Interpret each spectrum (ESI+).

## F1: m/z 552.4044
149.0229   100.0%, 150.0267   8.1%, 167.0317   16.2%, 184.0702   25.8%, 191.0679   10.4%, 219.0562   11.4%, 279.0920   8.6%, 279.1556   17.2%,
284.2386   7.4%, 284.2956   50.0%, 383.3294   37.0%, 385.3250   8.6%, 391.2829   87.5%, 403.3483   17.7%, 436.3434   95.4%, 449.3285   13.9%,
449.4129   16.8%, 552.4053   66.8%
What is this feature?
Tentative composition C28H59NO7P+. This scan alone may not settle the call. Observed at 210 s.

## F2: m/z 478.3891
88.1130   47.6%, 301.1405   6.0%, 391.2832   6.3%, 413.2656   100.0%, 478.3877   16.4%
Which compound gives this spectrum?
Tentative composition C29H52NO4+. This scan alone may not settle the call. Much of the strong signal is not assigned to this ion. Observed at 213 s.

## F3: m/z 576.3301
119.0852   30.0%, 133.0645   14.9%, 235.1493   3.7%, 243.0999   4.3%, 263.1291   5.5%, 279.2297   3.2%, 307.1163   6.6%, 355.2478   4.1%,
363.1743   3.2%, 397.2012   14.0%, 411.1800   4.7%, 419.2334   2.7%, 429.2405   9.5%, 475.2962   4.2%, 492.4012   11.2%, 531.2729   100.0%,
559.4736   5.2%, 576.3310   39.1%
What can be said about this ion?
Losses from the precursor: C2H7N to 531.2729. Fragments with one fitting formula: 119.0852 C9H11+. Observed at 216 s.

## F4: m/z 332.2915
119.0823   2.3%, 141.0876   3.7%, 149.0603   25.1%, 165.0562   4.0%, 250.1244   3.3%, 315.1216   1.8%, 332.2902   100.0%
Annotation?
The ion is C20H39NNaO+. Another ion of the same compound would help confirm this. Observed at 217 s.

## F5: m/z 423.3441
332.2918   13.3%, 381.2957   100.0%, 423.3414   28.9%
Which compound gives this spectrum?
Tentative composition C24H48NaO4+. Observed at 218 s.

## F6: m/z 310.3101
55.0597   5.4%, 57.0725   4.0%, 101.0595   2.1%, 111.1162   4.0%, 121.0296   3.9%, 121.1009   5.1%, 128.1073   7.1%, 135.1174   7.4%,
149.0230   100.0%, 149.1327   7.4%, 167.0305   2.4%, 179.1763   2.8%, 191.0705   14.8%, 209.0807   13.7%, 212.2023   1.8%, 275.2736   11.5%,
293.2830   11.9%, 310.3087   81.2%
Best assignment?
The ion is C20H40NO+. This scan alone may not settle the call. Much of the strong signal is not assigned to this ion. Observed at 221 s.

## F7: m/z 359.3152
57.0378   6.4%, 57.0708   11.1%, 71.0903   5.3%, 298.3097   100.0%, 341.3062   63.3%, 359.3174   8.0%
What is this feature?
C21H43O4+; most likely C21H42O4 as [M+H]+. No structure assigned. Observed at 222 s.

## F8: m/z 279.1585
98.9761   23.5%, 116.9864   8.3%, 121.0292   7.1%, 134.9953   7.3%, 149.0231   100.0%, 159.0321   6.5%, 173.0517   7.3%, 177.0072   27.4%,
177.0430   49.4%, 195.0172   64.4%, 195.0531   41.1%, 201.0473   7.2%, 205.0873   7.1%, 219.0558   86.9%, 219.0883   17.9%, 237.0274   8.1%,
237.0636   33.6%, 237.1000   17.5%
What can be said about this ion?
The ion is C16H23O4+. May be an in-source fragment. Much of the strong signal is not assigned to this ion. Observed at 225 s.

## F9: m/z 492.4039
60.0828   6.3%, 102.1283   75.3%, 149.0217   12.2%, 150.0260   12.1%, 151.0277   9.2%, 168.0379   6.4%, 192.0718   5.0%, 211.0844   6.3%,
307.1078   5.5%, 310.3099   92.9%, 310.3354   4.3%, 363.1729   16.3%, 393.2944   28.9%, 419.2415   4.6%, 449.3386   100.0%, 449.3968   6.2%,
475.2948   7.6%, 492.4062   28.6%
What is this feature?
Tentative composition C30H54NO4+. This spectrum alone may not be enough to confirm it. Observed at 234 s.

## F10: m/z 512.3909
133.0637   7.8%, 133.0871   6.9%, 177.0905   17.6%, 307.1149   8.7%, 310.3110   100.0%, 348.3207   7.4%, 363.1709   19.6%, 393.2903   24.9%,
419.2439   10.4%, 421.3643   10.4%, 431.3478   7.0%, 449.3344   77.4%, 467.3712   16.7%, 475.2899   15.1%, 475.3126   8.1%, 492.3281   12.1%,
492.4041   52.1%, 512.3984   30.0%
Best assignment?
Tentative composition C29H54NO6+. This scan alone may not settle the call. Observed at 234 s.

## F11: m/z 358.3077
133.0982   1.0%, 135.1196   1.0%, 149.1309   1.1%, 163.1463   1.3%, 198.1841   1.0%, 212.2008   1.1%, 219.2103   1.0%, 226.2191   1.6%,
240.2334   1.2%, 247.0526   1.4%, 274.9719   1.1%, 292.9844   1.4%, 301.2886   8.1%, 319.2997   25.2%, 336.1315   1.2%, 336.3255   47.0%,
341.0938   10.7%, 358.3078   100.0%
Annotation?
The ion is C22H41NNaO+. Another ion of the same compound would help confirm this. Observed at 236 s.

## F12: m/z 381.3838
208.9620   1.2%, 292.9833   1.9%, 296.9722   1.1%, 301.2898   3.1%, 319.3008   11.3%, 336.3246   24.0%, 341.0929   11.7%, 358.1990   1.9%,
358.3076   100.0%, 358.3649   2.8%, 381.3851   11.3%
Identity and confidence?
The ion is C24H49N2O+. This scan alone may not settle the call. Much of the strong signal is not assigned to this ion. Observed at 236 s.

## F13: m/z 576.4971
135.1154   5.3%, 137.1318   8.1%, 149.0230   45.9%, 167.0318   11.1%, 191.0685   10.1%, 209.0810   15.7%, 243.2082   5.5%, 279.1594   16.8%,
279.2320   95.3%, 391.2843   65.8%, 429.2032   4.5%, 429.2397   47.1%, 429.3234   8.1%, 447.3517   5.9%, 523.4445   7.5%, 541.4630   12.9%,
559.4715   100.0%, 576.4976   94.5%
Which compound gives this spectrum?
C36H66NO4+; most likely C36H62O4 as [M+NH4]+. No structure assigned. Observed at 239 s.

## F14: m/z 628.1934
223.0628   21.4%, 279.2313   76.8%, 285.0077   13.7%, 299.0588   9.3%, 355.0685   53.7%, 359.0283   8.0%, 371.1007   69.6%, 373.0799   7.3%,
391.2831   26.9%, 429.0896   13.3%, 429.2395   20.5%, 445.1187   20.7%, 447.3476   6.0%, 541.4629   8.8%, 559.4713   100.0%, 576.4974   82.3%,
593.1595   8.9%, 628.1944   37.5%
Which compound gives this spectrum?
Likely siloxane background ion. This scan alone may not settle the call. Observed at 240 s.

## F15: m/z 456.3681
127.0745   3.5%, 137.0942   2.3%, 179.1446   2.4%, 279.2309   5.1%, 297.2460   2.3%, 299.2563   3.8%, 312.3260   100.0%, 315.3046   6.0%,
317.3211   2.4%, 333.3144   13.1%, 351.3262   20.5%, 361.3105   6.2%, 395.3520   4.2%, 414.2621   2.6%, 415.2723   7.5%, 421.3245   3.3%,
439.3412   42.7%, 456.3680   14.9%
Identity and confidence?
Tentative composition C26H50NO5+. Observed at 244 s.

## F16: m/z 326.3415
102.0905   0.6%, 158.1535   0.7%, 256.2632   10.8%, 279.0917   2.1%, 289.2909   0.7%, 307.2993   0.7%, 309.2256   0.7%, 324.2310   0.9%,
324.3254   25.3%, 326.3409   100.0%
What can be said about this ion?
C21H44NO+; most likely C21H43NO as [M+H]+. No structure assigned. Observed at 249 s.

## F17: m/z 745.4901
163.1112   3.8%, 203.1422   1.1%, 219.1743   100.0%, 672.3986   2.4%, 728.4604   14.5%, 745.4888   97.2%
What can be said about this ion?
[M+NH4]+ of C44H61N3O6; best candidate, uncertain: CC(C)(C)c1cc(Cn2c(=O)n(Cc3cc(C(C)(C)C)c(O)c(C(C)(C)C)c3)c(=O)n(Cc3cc(C(C)(C)C)c(O)c(C(C)(C)C)c3)c2=O)ccc1O. Observed at 255 s.
Ranked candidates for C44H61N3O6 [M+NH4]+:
CC(C)(C)c1cc(Cn2c(=O)n(Cc3cc(C(C)(C)C)c(O)c(C(C)(C)C)c3)c(=O)n(Cc3cc(C(C)(C)C)c(O)c(C(C)(C)C)c3)c2=O)ccc1O (67%)
none of these (33%)

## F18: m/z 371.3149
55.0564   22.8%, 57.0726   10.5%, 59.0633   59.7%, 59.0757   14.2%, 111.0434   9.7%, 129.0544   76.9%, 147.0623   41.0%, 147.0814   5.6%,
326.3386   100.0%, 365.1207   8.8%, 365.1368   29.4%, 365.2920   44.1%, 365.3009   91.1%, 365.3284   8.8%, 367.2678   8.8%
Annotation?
Tentative composition C22H43O4+. This spectrum alone may not be enough to confirm it. Much of the strong signal is not assigned to this ion. Observed at 256 s.

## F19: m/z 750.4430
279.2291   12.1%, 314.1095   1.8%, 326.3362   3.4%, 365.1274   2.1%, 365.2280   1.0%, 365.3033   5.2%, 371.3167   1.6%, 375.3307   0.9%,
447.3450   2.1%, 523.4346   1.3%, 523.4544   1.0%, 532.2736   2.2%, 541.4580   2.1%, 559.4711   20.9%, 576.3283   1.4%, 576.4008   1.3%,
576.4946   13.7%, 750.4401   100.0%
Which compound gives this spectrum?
Tentative composition C44H61N3NaO6+. Another ion of the same compound would help confirm this. Observed at 257 s.

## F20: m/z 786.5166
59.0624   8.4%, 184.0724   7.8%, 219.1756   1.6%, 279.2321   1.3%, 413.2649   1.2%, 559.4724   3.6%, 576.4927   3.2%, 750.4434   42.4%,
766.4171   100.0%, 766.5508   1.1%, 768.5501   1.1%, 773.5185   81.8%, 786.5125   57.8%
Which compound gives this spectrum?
Tentative composition C46H68N5O6+. Another ion of the same compound would help confirm this. Much of the strong signal is not assigned to this ion. Observed at 258 s.

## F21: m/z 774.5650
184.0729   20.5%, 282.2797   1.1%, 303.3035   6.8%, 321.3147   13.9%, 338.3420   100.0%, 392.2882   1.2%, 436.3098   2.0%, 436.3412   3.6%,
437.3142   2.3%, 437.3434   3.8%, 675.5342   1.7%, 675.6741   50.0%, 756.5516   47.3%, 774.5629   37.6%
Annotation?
A weak lead: PC 34:2;O, C42H80NO9P, [M+H]+. This scan alone may not settle the call. Observed at 271 s.

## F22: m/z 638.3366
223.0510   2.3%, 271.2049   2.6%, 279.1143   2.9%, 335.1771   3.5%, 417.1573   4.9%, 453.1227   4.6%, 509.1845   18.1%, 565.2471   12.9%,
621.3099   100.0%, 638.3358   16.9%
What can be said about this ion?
Tentative composition C33H54NO7P2+. Observed at 275 s.
Ranked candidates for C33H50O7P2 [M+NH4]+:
CC(C)(C)c1ccc(OP2OCC3(CO2)COP(=O)(Oc2ccc(C(C)(C)C)cc2C(C)(C)C)OC3)c(C(C)(C)C)c1 (39%)
none of these (61%)

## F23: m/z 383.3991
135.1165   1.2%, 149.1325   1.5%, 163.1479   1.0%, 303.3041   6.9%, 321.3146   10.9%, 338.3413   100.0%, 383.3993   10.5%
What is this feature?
Tentative composition C24H51N2O+. Observed at 277 s.

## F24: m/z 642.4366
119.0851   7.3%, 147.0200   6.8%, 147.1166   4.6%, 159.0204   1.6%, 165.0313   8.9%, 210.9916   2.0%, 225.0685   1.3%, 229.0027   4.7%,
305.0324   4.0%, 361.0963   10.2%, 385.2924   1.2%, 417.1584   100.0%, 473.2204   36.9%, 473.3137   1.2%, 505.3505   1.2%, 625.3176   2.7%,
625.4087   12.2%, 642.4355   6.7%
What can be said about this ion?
Losses from the precursor: NH3 to 625.4087. Fragments with one fitting formula: 119.0851 C9H11+. Observed at 279 s.

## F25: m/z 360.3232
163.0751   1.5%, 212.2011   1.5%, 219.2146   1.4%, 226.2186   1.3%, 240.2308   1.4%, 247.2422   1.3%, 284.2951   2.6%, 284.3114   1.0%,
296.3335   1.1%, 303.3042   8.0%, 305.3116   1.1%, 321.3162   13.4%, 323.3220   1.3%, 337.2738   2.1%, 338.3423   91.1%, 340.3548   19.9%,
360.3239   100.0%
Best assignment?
Tentative composition C22H43NNaO+. Observed at 280 s.

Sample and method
Source: Homo sapiens
Material: plasma
Project: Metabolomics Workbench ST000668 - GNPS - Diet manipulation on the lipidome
